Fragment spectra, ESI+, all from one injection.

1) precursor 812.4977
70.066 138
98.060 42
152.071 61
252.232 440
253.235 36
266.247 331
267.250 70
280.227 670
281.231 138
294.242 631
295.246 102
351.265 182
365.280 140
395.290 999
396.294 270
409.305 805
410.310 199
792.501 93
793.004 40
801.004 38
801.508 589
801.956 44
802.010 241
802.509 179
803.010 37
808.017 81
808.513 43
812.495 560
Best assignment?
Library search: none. No formula scored well. By mass alone: 152.071 C8H10NO2+, 70.066 C4H8N+. RT 12.9 min.

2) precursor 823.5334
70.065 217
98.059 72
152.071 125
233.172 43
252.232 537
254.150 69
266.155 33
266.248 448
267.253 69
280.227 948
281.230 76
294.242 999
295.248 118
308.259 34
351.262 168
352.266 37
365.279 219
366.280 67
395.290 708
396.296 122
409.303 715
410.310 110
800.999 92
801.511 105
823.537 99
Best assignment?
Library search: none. No formula scored well. By mass alone: 152.071 C8H10NO2+, 70.065 C4H8N+. Commonly read as 70.065 (proline immonium), though other structures fit. RT 13.0 min.

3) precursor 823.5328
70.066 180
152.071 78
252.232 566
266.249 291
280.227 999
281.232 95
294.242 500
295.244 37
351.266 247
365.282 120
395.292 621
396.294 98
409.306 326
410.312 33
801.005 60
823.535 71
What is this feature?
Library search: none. No formula scored well. By mass alone: 152.071 C8H10NO2+, 70.066 C4H8N+. Commonly read as 70.066 (proline immonium), though other structures fit. RT 12.9 min.

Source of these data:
Organism: Streptomyces sp. BRA-346
Instrument: ESI-qQTOF Impact II
Sample metadata: method: positive mode UPLC-MS/MS; medium: TSBY; extract: ethyl acetate crude extract
Project: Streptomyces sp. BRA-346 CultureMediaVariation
Tags: Marine Bacteria, Epoxyketone peptides, Proteasome inhibitors, Lipopeptides, Metabolomics, NP3_MS_Workflow
Repository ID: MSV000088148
